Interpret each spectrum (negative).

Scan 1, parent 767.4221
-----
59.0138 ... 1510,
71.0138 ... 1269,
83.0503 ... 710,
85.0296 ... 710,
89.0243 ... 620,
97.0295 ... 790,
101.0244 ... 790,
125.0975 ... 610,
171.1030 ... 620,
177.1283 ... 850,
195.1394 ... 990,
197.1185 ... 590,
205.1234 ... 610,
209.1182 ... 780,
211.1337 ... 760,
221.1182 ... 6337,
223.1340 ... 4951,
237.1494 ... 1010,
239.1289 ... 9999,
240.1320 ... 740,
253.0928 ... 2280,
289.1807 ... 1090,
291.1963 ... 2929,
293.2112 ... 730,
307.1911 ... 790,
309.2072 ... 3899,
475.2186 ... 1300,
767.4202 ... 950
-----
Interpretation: Tentative composition C40H63O14-. Collision energy 27.5.
Fragment ions: 767.4202 C40H63O14- precursor | 475.2186 C22H35O11- | 309.2072 C18H29O4- | 307.1911 C18H27O4- | 291.1963 C18H27O3- | 289.1807 C18H25O3- | 253.0928 C9H17O8- | 239.1289 C13H19O4- | 237.1494 C14H21O3- | 223.1340 C13H19O3- | 221.1182 C13H17O3- | 211.1337 C12H19O3- | 209.1182 C12H17O3- | 205.1234 C13H17O2- | 197.1185 C11H17O3- | 195.1394 C12H19O2- | 177.1283 C12H17O- | 171.1030 C9H15O3- | 125.0975 C8H13O- | 101.0244 C4H5O3- | 97.0295 C5H5O2- | 89.0243 C3H5O3- | 85.0296 C4H5O2- | 83.0503 C5H7O- | 71.0138 C3H3O2- | 59.0138 C2H3O2-

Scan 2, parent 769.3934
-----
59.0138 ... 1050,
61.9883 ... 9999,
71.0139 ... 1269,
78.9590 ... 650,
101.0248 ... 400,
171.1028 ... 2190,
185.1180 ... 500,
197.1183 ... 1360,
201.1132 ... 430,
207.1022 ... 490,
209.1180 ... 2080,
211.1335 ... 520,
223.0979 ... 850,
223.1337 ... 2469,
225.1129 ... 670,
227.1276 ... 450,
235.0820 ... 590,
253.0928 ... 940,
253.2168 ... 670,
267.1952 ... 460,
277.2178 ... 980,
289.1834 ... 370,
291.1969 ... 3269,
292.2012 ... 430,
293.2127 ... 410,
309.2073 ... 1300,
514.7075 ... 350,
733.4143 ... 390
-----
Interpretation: Low-mass fragments fit 171.1028 C9H15O3-, 71.0139 C3H3O2-, 59.0138 C2H3O2-. Collision energy 27.5.

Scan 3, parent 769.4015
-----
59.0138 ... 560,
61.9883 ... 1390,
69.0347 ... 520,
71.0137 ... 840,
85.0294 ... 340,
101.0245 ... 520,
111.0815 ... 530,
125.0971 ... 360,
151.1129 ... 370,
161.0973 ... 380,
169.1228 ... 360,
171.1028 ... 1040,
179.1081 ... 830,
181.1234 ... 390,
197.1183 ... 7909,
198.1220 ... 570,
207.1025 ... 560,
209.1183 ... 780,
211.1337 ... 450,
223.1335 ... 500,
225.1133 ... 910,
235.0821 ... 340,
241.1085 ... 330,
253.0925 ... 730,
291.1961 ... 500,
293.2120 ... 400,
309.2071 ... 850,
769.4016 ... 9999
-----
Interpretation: Low-mass fragments fit 171.1028 C9H15O3-, 111.0815 C7H11O-, 101.0245 C4H5O3-, 71.0137 C3H3O2-, 69.0347 C4H5O-, 59.0138 C2H3O2-. Collision energy 27.5.

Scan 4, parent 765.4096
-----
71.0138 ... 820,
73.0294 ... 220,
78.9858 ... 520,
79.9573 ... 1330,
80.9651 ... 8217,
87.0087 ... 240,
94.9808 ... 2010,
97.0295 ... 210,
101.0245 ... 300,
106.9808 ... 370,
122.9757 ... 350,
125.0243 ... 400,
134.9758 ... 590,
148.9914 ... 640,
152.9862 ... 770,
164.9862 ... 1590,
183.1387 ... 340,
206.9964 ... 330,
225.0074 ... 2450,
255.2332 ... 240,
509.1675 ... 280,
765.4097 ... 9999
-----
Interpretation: Tentative composition C37H65O14S-. Collision energy 27.5.
Fragment ions: 765.4097 C37H65O14S- precursor | 225.0074 C6H9O7S- | 206.9964 C6H7O6S- | 183.1387 C11H19O2- | 164.9862 C4H5O5S- | 152.9862 C3H5O5S- | 148.9914 C4H5O4S- | 134.9758 C3H3O4S- | 125.0243 C6H5O3- | 122.9757 C2H3O4S- | 106.9808 C2H3O3S- | 94.9808 CH3O3S- | 80.9651 HO3S- | 78.9858 CH3O2S- | 71.0138 C3H3O2-

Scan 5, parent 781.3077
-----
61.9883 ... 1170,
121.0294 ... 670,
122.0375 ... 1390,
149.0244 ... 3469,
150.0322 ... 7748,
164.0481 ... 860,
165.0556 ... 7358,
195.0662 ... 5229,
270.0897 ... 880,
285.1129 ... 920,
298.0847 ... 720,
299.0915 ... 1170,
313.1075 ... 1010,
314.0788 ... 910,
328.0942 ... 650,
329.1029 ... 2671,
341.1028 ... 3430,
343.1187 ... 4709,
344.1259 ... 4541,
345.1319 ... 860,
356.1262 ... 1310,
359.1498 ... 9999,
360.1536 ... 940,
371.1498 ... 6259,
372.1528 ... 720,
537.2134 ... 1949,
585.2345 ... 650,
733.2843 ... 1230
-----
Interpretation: Tentative composition C41H49O15-. Collision energy 27.5.
Fragment ions: 585.2345 C31H37O11- loss of C10H12O4 | 537.2134 C30H33O9- | 371.1498 C21H23O6- | 359.1498 C20H23O6- | 356.1262 C20H20O6-• | 344.1259 C19H20O6-• | 343.1187 C19H19O6- | 341.1028 C19H17O6- | 329.1029 C18H17O6- | 313.1075 C18H17O5- | 285.1129 C17H17O4- | 195.0662 C10H11O4- | 165.0556 C9H9O3- | 150.0322 C8H6O3-• | 149.0244 C8H5O3- | 122.0375 C7H6O2-• | 121.0294 C7H5O2-

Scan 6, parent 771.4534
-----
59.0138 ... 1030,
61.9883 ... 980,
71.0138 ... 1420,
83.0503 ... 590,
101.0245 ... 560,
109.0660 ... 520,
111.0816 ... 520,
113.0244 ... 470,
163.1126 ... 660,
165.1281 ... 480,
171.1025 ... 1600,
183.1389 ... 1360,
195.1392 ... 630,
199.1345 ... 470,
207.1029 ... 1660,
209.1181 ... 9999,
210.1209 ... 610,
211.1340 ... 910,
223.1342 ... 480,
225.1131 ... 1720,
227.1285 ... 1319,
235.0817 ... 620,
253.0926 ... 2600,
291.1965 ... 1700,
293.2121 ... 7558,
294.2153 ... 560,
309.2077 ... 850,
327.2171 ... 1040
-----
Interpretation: Low-mass fragments fit 163.1126 C11H15O-, 111.0816 C7H11O-, 109.0660 C7H9O-, 101.0245 C4H5O3-, 83.0503 C5H7O-, 71.0138 C3H3O2-, 59.0138 C2H3O2-. Collision energy 27.5.

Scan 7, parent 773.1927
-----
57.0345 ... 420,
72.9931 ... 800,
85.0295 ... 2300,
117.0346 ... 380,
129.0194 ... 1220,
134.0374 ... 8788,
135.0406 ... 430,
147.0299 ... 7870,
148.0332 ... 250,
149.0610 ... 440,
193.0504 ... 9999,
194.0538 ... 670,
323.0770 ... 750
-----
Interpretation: Low-mass fragments fit 147.0299 C5H7O5-, 129.0194 C5H5O4-, 85.0295 C4H5O2-, 72.9931 C2HO3-. Collision energy 27.5.

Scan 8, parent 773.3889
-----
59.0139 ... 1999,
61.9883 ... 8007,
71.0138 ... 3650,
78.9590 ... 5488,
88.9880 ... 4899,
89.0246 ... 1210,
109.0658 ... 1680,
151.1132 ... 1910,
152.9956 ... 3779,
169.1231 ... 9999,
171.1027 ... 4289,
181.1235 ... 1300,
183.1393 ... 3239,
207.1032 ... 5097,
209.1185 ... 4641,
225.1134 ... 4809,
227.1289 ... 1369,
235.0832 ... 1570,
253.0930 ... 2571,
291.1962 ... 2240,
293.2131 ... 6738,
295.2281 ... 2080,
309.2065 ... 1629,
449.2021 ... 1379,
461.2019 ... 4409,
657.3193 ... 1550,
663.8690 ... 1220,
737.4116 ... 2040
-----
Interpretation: Mass differences fit HCl to 737.4116. Low-mass fragments fit 171.1027 C9H15O3-, 151.1132 C10H15O-, 109.0658 C7H9O-, 89.0246 C3H5O3-, 71.0138 C3H3O2-, 59.0139 C2H3O2-. Collision energy 27.5.

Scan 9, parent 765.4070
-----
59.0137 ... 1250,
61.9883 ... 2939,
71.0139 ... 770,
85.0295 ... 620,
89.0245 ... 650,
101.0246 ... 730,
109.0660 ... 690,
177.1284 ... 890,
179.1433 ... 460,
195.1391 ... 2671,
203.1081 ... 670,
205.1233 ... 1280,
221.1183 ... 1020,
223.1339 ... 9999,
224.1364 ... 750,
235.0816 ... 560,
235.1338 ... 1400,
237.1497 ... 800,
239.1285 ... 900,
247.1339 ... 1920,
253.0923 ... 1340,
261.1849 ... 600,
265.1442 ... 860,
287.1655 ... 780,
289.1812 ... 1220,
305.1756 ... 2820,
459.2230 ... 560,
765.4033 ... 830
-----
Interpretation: Low-mass fragments fit 109.0660 C7H9O-, 101.0246 C4H5O3-, 89.0245 C3H5O3-, 85.0295 C4H5O2-, 71.0139 C3H3O2-, 59.0137 C2H3O2-. Collision energy 27.5.

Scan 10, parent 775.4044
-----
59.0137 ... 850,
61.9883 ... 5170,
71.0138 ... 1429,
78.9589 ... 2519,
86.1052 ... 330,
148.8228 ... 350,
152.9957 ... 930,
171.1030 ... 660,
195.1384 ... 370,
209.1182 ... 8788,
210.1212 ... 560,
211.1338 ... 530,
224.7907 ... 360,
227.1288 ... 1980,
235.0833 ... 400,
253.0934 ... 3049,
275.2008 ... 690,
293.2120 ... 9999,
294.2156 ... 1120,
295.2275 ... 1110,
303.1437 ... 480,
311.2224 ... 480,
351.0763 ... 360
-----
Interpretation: Low-mass fragments fit 171.1030 C9H15O3-, 71.0138 C3H3O2-, 59.0137 C2H3O2-. Collision energy 27.5.

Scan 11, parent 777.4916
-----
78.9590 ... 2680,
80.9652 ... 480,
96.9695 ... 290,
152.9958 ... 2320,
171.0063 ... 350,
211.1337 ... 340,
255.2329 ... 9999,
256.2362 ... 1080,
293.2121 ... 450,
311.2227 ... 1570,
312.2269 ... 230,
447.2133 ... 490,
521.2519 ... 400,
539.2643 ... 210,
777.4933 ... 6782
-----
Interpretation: Tentative composition C40H74O12P-. Collision energy 27.5.
Fragment ions: 777.4933 C40H74O12P- precursor | 521.2519 C24H42O10P- | 311.2227 C18H31O4- | 293.2121 C18H29O3- | 255.2329 C16H31O2- | 152.9958 C3H6O5P- | 78.9590 O3P-

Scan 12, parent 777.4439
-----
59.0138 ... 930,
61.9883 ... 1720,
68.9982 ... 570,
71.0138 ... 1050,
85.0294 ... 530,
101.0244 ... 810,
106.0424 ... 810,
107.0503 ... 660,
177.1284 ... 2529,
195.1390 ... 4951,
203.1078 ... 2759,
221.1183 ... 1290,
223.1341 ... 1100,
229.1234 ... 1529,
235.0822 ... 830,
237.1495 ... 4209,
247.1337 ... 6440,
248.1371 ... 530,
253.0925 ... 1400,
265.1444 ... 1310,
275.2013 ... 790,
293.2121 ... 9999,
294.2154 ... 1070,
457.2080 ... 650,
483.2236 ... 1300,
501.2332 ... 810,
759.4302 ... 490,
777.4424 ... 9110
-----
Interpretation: Low-mass fragments fit 107.0503 C7H7O-, 101.0244 C4H5O3-, 85.0294 C4H5O2-, 71.0138 C3H3O2-, 59.0138 C2H3O2-. Collision energy 27.5.

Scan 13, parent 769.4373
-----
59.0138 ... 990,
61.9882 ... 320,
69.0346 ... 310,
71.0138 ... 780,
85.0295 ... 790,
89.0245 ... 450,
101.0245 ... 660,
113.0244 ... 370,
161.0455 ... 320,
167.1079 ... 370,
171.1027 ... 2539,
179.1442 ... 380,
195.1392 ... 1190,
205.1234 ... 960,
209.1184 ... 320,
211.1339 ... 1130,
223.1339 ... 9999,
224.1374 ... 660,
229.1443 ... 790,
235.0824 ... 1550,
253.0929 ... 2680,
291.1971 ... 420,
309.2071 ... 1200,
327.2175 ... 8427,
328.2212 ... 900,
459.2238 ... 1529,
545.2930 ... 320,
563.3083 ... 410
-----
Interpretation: Tentatively the lipid MGDG 31:5;O4 (C40H66O14, [M-H]-). Collision energy 27.5.
Fragment ions: 563.3083 C27H47O12- | 459.2238 C22H35O10- | 327.2175 C18H31O5- | 309.2071 C18H29O4- | 291.1971 C18H27O3- | 253.0929 C9H17O8- | 235.0824 C9H15O7- | 229.1443 C12H21O4- | 223.1339 C13H19O3- | 211.1339 C12H19O3- | 205.1234 C13H17O2- | 195.1392 C12H19O2- | 171.1027 C9H15O3- | 101.0245 C4H5O3- | 89.0245 C3H5O3- | 85.0295 C4H5O2- | 71.0138 C3H3O2- | 59.0138 C2H3O2-

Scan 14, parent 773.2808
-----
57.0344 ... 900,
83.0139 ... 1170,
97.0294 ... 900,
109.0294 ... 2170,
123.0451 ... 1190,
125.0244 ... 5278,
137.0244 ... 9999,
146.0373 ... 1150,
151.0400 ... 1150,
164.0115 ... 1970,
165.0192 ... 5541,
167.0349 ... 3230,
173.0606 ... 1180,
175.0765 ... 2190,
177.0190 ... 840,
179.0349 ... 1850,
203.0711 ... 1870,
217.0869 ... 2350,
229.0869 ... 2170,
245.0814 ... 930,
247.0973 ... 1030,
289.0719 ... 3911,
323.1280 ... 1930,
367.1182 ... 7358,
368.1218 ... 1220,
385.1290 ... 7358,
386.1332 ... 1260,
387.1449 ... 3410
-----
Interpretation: Low-mass fragments fit 125.0244 C6H5O3-, 123.0451 C7H7O2-, 109.0294 C6H5O2-, 97.0294 C5H5O2-, 83.0139 C4H3O2-, 57.0344 C3H5O-. Collision energy 27.5.

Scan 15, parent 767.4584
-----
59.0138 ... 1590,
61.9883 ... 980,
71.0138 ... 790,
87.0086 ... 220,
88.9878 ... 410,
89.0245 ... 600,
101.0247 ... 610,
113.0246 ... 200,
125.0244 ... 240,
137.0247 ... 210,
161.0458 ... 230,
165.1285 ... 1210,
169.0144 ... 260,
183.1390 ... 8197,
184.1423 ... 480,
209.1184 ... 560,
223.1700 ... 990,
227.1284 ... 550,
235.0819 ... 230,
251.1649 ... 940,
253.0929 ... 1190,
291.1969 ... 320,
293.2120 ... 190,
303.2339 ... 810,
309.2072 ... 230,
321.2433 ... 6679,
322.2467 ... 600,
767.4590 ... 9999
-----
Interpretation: Tentative composition C41H67O13-. Collision energy 27.5.
Fragment ions: 767.4590 C41H67O13- precursor | 321.2433 C20H33O3- | 303.2339 C20H31O2- | 253.0929 C9H17O8- | 251.1649 C15H23O3- | 227.1284 C12H19O4- | 223.1700 C14H23O2- | 209.1184 C12H17O3- | 183.1390 C11H19O2- | 165.1285 C11H17O- | 101.0247 C4H5O3- | 89.0245 C3H5O3- | 88.9878 C2HO4- | 71.0138 C3H3O2- | 59.0138 C2H3O2-

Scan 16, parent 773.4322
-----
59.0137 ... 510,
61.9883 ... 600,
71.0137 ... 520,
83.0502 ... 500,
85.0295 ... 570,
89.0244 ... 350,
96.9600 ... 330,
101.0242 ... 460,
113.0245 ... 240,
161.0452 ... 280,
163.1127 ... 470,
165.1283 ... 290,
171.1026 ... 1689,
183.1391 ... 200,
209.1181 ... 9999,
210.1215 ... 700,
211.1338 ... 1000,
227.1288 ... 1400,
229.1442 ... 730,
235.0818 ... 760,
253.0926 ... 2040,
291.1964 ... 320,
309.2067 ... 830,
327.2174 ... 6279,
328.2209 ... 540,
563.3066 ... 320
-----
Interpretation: Tentative composition C39H65O15-. Collision energy 27.5.
Fragment ions: 327.2174 C18H31O5- | 309.2067 C18H29O4- | 253.0926 C9H17O8- | 235.0818 C9H15O7- | 229.1442 C12H21O4- | 227.1288 C12H19O4- | 211.1338 C12H19O3- | 209.1181 C12H17O3- | 171.1026 C9H15O3- | 163.1127 C11H15O- | 101.0242 C4H5O3- | 85.0295 C4H5O2- | 83.0502 C5H7O- | 71.0137 C3H3O2- | 59.0137 C2H3O2-

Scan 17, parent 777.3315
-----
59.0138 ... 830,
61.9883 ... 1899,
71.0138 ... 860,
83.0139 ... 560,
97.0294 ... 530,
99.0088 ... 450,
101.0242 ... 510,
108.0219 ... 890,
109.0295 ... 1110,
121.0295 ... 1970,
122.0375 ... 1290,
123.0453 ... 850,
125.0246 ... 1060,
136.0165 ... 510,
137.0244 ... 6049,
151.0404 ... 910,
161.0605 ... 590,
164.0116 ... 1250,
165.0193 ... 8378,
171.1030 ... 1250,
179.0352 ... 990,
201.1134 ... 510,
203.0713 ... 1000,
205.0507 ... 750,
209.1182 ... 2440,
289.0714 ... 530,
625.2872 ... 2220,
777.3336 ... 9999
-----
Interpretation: Low-mass fragments fit 171.1030 C9H15O3-, 125.0246 C6H5O3-, 123.0453 C7H7O2-, 109.0295 C6H5O2-, 101.0242 C4H5O3-, 99.0088 C4H3O3-, 97.0294 C5H5O2-, 83.0139 C4H3O2-, 71.0138 C3H3O2-, 59.0138 C2H3O2-. Collision energy 27.5.

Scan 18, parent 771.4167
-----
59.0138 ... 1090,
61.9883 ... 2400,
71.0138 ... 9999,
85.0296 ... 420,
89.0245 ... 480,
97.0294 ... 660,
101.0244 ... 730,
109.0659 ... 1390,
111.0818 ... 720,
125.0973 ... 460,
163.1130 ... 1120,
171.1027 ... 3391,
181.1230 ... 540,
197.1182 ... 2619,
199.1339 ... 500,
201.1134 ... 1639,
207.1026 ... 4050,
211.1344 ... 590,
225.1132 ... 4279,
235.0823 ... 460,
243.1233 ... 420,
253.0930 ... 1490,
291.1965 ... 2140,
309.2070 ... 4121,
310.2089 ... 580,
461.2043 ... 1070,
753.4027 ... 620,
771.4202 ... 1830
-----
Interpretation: Tentative composition C39H63O15-. Collision energy 27.5.
Fragment ions: 771.4202 C39H63O15- precursor | 461.2043 C21H33O11- | 309.2070 C18H29O4- | 291.1965 C18H27O3- | 253.0930 C9H17O8- | 243.1233 C12H19O5- | 235.0823 C9H15O7- | 225.1132 C12H17O4- | 211.1344 C12H19O3- | 207.1026 C12H15O3- | 201.1134 C10H17O4- | 199.1339 C11H19O3- | 197.1182 C11H17O3- | 181.1230 C11H17O2- | 171.1027 C9H15O3- | 163.1130 C11H15O- | 125.0973 C8H13O- | 111.0818 C7H11O- | 109.0659 C7H9O- | 101.0244 C4H5O3- | 97.0294 C5H5O2- | 89.0245 C3H5O3- | 85.0296 C4H5O2- | 71.0138 C3H3O2- | 59.0138 C2H3O2-

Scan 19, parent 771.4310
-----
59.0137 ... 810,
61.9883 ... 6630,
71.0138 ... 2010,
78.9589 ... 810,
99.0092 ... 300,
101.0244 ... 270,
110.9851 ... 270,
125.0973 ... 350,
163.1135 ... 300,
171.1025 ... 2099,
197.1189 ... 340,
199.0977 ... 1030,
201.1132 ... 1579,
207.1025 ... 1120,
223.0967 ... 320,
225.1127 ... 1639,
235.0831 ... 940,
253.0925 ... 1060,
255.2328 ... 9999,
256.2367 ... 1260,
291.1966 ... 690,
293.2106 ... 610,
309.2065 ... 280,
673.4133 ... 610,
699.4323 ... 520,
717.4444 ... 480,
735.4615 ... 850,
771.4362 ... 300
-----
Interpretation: Low-mass fragments fit 171.1025 C9H15O3-, 71.0138 C3H3O2-, 59.0137 C2H3O2-. Collision energy 27.5.

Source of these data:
Source given for the study: Saraca dives
Mass spectrometer: Q Exactive
Dataset: Reference metabolome of Saraca dives, several tissues, redundant spectra removed
